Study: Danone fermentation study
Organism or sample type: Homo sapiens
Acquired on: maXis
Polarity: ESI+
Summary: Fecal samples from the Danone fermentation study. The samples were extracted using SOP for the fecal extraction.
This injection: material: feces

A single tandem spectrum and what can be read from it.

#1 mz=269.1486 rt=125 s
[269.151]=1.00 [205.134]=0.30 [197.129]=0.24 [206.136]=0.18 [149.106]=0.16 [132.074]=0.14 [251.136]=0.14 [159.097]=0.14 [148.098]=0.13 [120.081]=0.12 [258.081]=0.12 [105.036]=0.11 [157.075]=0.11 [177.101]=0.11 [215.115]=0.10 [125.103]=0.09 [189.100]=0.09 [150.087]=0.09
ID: Tentative composition C13H21N2O4+.
